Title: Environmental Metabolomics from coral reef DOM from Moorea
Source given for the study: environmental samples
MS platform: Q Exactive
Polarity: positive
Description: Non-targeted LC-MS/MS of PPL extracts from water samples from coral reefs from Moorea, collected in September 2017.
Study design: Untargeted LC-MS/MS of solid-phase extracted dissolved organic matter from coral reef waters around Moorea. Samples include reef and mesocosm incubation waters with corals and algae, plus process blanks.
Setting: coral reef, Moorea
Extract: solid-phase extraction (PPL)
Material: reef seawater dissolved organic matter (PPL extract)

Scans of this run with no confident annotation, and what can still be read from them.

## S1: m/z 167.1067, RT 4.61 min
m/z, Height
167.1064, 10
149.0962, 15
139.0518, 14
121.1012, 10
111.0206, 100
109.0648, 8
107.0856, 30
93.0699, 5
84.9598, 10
Composition C10H15O2+; not identified further. Possibly formed in the source. Some main peaks are unassigned, so the spectrum may be mixed.

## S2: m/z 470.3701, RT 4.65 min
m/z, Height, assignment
453.3437, 100, C24H45N4O4+ (NH3 lost)
435.3331, 26, C24H43N4O3+ (H2O + NH3 lost)
336.2281, 7, 
226.1915, 7, C12H24N3O+
210.1489, 17, C12H20NO2+
209.1649, 19, C12H21N2O+
182.1540, 5, C11H20NO+
100.1121, 16, C6H14N+
Tentatively O=C1CCCCC(=O)NCCCCCCNC(=O)CCCCC(=O)NCCCCCCN1 (C24H44N4O4, [M+NH4]+). Confidence 0.68.
Structure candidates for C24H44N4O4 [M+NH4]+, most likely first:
- O=C1CCCCC(=O)NCCCCCCNC(=O)CCCCC(=O)NCCCCCCN1 68%
- other 32%

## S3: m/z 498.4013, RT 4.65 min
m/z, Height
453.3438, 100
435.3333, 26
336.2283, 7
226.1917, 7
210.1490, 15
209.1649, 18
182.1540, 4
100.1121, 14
Precursor loses C2H7N to 453.3438. Low-mass fragments fit 100.1121 C6H14N+. No confident formula. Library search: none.

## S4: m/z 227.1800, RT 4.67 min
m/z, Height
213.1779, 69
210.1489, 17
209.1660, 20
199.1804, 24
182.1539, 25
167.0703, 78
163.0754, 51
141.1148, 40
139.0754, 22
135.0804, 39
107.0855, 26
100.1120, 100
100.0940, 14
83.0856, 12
Low-mass fragments fit 107.0855 C8H11+, 83.0856 C6H11+. No confident formula. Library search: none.

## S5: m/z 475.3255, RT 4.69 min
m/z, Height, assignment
475.3258, 100, C24H44N4NaO4+ precursor
162.0845, 2, 
161.0810, 3, C7H13O4+
147.0654, 1, C6H11O4+
133.0860, 2, 
127.0754, 1, C7H11O2+
118.0580, 9, 
117.0547, 28, C5H9O3+
113.0598, 1, C6H9O2+
104.0424, 3, 
103.0754, 2, C5H11O2+
103.0390, 15, C4H7O3+
89.0599, 2, 
87.0441, 2, C4H7O2+
Likely formula C24H44N4O4 ([M+Na]+, ion C24H44N4NaO4+). This ion alone may not settle the call. Confidence 0.83.

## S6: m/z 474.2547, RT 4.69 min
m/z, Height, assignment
161.0810, 12, C7H13O4+
147.0652, 6, C6H11O4+
133.0859, 8, C6H13O3+
127.0754, 9, C7H11O2+
117.0547, 100, C5H9O3+
113.0598, 7, C6H9O2+
103.0753, 7, C5H11O2+
103.0390, 50, C4H7O3+
89.0598, 9, C4H9O2+
87.0442, 6, C4H7O2+
Likely COC(=O)COCCOCCOCCOCCOCCOCCOCCOCC(=O)O (C19H36O12, [M+NH4]+). Likely class: Carboxylic acids and derivatives. Confidence 0.72.
Structure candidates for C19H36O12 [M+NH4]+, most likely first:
- COC(=O)COCCOCCOCCOCCOCCOCCOCCOCC(=O)O 72%
- other 28%

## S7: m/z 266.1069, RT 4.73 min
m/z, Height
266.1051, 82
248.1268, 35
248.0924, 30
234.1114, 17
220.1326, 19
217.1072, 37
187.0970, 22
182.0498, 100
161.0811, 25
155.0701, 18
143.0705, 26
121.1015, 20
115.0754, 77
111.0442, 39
Best ion formula, uncertain: C11H16N5OS+. A better scan would help confirm this.

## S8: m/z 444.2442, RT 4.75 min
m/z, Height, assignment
427.1616, 6, 
409.1479, 16, 
391.1392, 12, 
381.1556, 7, 
373.1261, 6, 
363.1447, 12, 
349.1296, 6, 
345.1338, 9, 
331.1184, 7, 
303.1228, 7, 
161.0813, 6, C7H13O4+
117.0547, 61, C5H9O3+
103.0389, 6, C4H7O3+
99.0442, 100, C5H7O2+
[M+NH4]+ of C18H34O11; a weak lead is O=C(O)CCOCCOCCOCCOCCOCCOCCOCCC(=O)O or something close to it. Likely class: Carboxylic acids and derivatives. Confidence 0.51.
Structure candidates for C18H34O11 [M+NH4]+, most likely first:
- O=C(O)CCOCCOCCOCCOCCOCCOCCOCCC(=O)O 27%
- other 73%

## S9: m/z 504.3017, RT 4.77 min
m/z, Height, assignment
487.2741, 4, C21H43O12+ (NH3 lost)
177.1122, 8, C8H17O4+
161.0809, 12, C7H13O4+
133.0860, 27, C6H13O3+
117.0546, 100, C5H9O3+
89.0598, 37, C4H9O2+
87.0442, 4, C4H7O2+
Likely COC(=O)COCCOCCOCCOCCOCCOCCOCCOCCOCCO (C21H42O12, [M+NH4]+). Confidence 0.78.
Structure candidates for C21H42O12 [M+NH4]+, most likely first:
- COC(=O)COCCOCCOCCOCCOCCOCCOCCOCCOCCO 78%
- other 22%

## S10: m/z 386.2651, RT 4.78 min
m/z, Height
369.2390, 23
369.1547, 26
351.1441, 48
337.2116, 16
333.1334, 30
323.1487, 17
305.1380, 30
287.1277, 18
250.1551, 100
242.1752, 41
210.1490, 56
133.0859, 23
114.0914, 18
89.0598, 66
Composition C19H36N3O5+; not identified further.

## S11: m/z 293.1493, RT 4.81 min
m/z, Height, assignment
293.1478, 18, C15H21N2O4+ precursor
275.1372, 9, 
251.1391, 14, C13H19N2O3+ (C2H2O lost)
247.1451, 16, C14H19N2O2+ (CH2O2 lost)
234.1125, 17, C13H16NO3+ (C2H5NO lost)
233.1291, 32, C13H17N2O2+ (C2H4O2 lost)
205.1340, 26, C12H17N2O+ (C3H4O3 lost)
188.1071, 100, C12H14NO+ (C3H7NO3 lost)
187.1239, 13, C12H15N2+ (C3H6O4 lost)
172.0605, 10, C7H10NO4+ (C8H11N lost)
130.0499, 61, C5H8NO3+ (C10H13NO lost)
122.0965, 66, C8H12N+ (C7H9NO4 lost)
105.0699, 70, C8H9+ (C7H12N2O4 lost)
84.0445, 19, C4H6NO+
Likely 2-acetamido-5-oxo-5-(2-phenylethylamino)pentanoic acid, CC(=O)NC(CCC(=O)NCCc1ccccc1)C(=O)O (C15H20N2O4, [M+H]+). Likely class: Carboxylic acids and derivatives. Confidence 0.70.
Structure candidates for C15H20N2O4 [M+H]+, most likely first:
- 2-acetamido-5-oxo-5-(2-phenylethylamino)pentanoic acid, CC(=O)NC(CCC(=O)NCCc1ccccc1)C(=O)O 70%
- other 30%

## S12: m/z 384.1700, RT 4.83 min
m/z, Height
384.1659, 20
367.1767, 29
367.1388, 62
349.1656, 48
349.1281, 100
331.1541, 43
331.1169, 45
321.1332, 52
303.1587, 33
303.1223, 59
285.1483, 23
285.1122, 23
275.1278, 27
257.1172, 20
Reads as metal adduct ion. Confidence 0.78.

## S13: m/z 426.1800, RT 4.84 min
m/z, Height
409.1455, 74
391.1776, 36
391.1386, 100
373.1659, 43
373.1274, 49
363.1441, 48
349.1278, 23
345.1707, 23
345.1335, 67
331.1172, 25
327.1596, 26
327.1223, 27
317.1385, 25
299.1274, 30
No confident formula. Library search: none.

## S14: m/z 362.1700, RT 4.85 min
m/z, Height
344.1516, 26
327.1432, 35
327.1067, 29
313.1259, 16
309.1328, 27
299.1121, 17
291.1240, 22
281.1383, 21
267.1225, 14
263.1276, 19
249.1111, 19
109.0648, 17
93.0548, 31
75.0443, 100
Low-mass fragments fit 109.0648 C7H9O+, 93.0548 C3H9O3+, 75.0443 C3H7O2+. No confident formula. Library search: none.

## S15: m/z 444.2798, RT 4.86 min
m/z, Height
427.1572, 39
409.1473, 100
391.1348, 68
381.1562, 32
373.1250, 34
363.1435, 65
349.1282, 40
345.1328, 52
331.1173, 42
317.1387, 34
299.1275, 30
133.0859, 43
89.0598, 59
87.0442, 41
Likely formula C19H38O10 ([M+NH4]+, ion C19H42NO10+). Some main peaks are unassigned, so the spectrum may be mixed.

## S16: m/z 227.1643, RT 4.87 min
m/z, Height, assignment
209.1519, 85, 
191.1431, 45, C13H19O+ (2 H2O lost)
151.1118, 94, C10H15O+ (C3H8O2 lost)
133.1012, 37, C10H13+ (C3H10O3 lost)
127.1118, 41, C8H15O+ (C5H8O2 lost)
125.0961, 83, C8H13O+ (C5H10O2 lost)
123.0805, 87, C8H11O+ (C5H12O2 lost)
121.1011, 33, C9H13+ (C4H10O3 lost)
109.1012, 100, C8H13+ (C5H10O3 lost)
107.0856, 35, C8H11+ (C5H12O3 lost)
100.1121, 79, 
99.0805, 32, C6H11O+ (C7H12O2 lost)
99.0440, 37, C5H7O2+ (C8H16O lost)
93.0699, 33, C7H9+ (C6H14O3 lost)
Likely formula C13H22O3 ([M+H]+, ion C13H23O3+). Confidence 0.88.
Structure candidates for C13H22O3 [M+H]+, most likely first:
- 6,6-dimethyl-2,5,10-undecanetrione, CC(=O)CCCC(C)(C)C(=O)CCC(C)=O 19%
- other 81%

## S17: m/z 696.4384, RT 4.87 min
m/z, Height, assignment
177.1122, 19, C8H17O4+
133.0860, 69, C6H13O3+
131.0703, 6, C6H11O3+
89.0598, 100, C4H9O2+
87.0442, 17, C4H7O2+
Likely HO-PEG15-OH, OCCOCCOCCOCCOCCOCCOCCOCCOCCOCCOCCOCCOCCOCCOCCO (C30H62O16, [M+NH4]+). Confidence 0.89.
Structure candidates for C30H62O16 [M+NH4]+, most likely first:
- HO-PEG15-OH, OCCOCCOCCOCCOCCOCCOCCOCCOCCOCCOCCOCCOCCOCCOCCO 89%
- other 11%

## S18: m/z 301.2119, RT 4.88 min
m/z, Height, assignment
301.2117, 26, C15H29N2O4+ precursor
269.1858, 77, C14H25N2O3+ (CH4O lost)
242.1757, 10, C13H24NO3+ (C2H5NO lost)
228.1597, 17, C12H22NO3+ (C3H7NO lost)
210.1490, 25, C12H20NO2+ (C3H9NO2 lost)
205.0856, 8, 
181.0862, 10, 
177.0910, 8, 
159.1492, 21, C8H19N2O+ (C7H10O3 lost)
146.1175, 9, C7H16NO2+ (C8H13NO2 lost)
142.1227, 100, C8H16NO+ (C7H13NO3 lost)
114.0914, 91, C6H12NO+ (C9H17NO3 lost)
111.0440, 10, C6H7O2+ (C9H22N2O2 lost)
100.1120, 43, C6H14N+
Likely formula C15H28N2O4 ([M+H]+, ion C15H29N2O4+). Confidence 0.88.

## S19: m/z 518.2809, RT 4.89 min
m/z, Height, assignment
161.0810, 12, C7H13O4+
147.0652, 6, C6H11O4+
133.0859, 8, C6H13O3+
117.0547, 100, C5H9O3+
103.0753, 6, C5H11O2+
103.0390, 54, C4H7O3+
89.0598, 9, C4H9O2+
87.0442, 6, C4H7O2+
Tentatively COC(=O)COCCOCCOCCOCCOCCOCCOCCOCCOCC(=O)O (C21H40O13, [M+NH4]+). Confidence 0.67.
Structure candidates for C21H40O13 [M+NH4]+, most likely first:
- COC(=O)COCCOCCOCCOCCOCCOCCOCCOCCOCC(=O)O 67%
- other 33%

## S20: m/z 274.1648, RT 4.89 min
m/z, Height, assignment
256.1542, 37, C13H22NO4+ (H2O lost)
228.1595, 26, C12H22NO3+ (CH2O2 lost)
224.1283, 45, C12H18NO3+ (CH6O2 lost)
206.1176, 32, C12H16NO2+ (CH8O3 lost)
180.1384, 5, C11H18NO+ (C2H6O4 lost)
178.1227, 10, C11H16NO+ (C2H8O4 lost)
146.1176, 7, C7H16NO2+ (C6H8O3 lost)
129.0910, 22, C7H13O2+ (C6H11NO3 lost)
114.0914, 100, C6H12NO+ (C7H12O4 lost)
96.0808, 38, C6H10N+ (C7H14O5 lost)
Tentatively 6-[(6-methoxy-6-oxohexyl)amino]-6-oxohexanoic acid, COC(=O)CCCCCNC(=O)CCCCC(=O)O (C13H23NO5, [M+H]+). Likely class: Fatty Acyls. Confidence 0.67.
Structure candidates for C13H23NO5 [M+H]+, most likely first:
- 6-[(6-methoxy-6-oxohexyl)amino]-6-oxohexanoic acid, COC(=O)CCCCCNC(=O)CCCCC(=O)O 67%
- other 33%

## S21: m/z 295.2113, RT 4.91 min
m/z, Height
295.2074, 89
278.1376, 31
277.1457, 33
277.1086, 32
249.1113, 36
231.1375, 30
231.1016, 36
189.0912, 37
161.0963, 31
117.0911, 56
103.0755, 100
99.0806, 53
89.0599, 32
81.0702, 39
Low-mass fragments fit 117.0911 C6H13O2+, 103.0755 C5H11O2+, 89.0599 C4H9O2+, 81.0702 C6H9+. Tentative formulas, best first: C14H31O6+ (score 0.16, explains 45%). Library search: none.

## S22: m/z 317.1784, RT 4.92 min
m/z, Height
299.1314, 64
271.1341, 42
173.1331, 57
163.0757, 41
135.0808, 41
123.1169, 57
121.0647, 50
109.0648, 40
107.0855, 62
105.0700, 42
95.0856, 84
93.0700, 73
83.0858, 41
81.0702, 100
Low-mass fragments fit 173.1331 C13H17+, 123.1169 C9H15+, 109.0648 C7H9O+, 107.0855 C8H11+, 105.0700 C8H9+, 95.0856 C7H11+, 93.0700 C7H9+, 83.0858 C6H11+, 81.0702 C6H9+. Tentative formulas, best first: C16H29O4S+ (score 0.23, explains 85%). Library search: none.

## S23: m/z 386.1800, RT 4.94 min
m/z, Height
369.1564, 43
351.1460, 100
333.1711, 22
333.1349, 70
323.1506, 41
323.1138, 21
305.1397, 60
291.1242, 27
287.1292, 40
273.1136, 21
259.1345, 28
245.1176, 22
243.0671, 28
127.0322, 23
Likely formula C18H24O8 ([M+NH4]+, ion C18H28NO8+).

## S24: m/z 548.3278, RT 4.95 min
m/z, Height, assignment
177.1123, 8, C8H17O4+
161.0810, 10, C7H13O4+
133.0860, 27, C6H13O3+
117.0547, 100, C5H9O3+
89.0598, 41, C4H9O2+
87.0442, 5, C4H7O2+
Likely COC(=O)COCCOCCOCCOCCOCCOCCOCCOCCOCCOCCO (C23H46O13, [M+NH4]+). Likely class: Carboxylic acids and derivatives. Confidence 0.73.
Structure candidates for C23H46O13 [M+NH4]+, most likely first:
- COC(=O)COCCOCCOCCOCCOCCOCCOCCOCCOCCOCCO 73%
- O=C(O)CCOCCOCCOCCOCCOCCOCCOCCOCCOCCOCCO 4%
- other 23%

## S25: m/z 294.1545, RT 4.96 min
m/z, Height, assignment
259.1174, 6, C12H19O6+ (H2O + NH3 lost)
191.0914, 27, C8H15O5+ (C4H9NO2 lost)
173.0809, 36, C8H13O4+ (C4H11NO3 lost)
155.0703, 36, C8H11O3+ (C4H13NO4 lost)
105.0546, 40, C4H9O3+ (C8H15NO4 lost)
87.0442, 100, C4H7O2+
Tentatively 3R-[3R-(3R-Hydroxybutyryloxy)-butyryloxy)buteric acid, CC(O)CC(=O)OC(C)CC(=O)OC(C)CC(=O)O (C12H20O7, [M+NH4]+). Confidence 0.70.
Structure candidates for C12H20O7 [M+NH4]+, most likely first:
- 3R-[3R-(3R-Hydroxybutyryloxy)-butyryloxy)buteric acid, CC(O)CC(=O)OC(C)CC(=O)OC(C)CC(=O)O 70%
- other 30%

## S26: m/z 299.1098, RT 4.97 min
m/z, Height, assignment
299.1099, 100, C12H20NaO7+ precursor
282.1391, 1, 
281.0107, 8, 
253.0160, 2, 
239.0004, 3, 
235.1323, 2, 
221.1165, 1, 
213.0735, 35, C8H14NaO5+ (C4H6O2 lost)
195.0629, 21, C8H12NaO4+ (C4H8O3 lost)
179.0710, 2, C10H11O3+ (C2H9NaO4 lost)
151.0754, 2, C9H11O2+ (C3H9NaO5 lost)
127.0366, 4, C4H8NaO3+ (C8H12O4 lost)
107.0856, 1, C8H11+ (C4H9NaO7 lost)
[M+Na]+ of C12H20O7; a weak lead is 3R-[3R-(3R-Hydroxybutyryloxy)-butyryloxy)buteric acid, CC(O)CC(=O)OC(C)CC(=O)OC(C)CC(=O)O or something close to it. Confidence 0.51.
Structure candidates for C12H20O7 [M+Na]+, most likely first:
- 3R-[3R-(3R-Hydroxybutyryloxy)-butyryloxy)buteric acid, CC(O)CC(=O)OC(C)CC(=O)OC(C)CC(=O)O 22%
- other 78%

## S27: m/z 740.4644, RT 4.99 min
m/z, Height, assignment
276.9841, 8, 
177.1122, 19, C8H17O4+
133.0860, 64, C6H13O3+
131.0704, 5, C6H11O3+
89.0598, 100, C4H9O2+
87.0442, 19, C4H7O2+
Likely HO-PEG16-OH, OCCOCCOCCOCCOCCOCCOCCOCCOCCOCCOCCOCCOCCOCCOCCOCCO (C32H66O17, [M+NH4]+). Confidence 0.83.
Structure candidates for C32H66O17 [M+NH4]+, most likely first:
- HO-PEG16-OH, OCCOCCOCCOCCOCCOCCOCCOCCOCCOCCOCCOCCOCCOCCOCCOCCO 83%
- other 17%

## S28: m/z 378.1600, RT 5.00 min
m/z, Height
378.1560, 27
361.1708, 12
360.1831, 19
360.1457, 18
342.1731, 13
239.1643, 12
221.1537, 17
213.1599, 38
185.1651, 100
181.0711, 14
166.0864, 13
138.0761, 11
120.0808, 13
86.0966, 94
Low-mass fragments fit 120.0808 C8H10N+, 86.0966 C5H12N+. No confident formula. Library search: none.

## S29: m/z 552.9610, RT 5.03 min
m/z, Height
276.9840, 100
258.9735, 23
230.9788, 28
Reads as inorganic or metal-containing ion. Confidence 0.80.
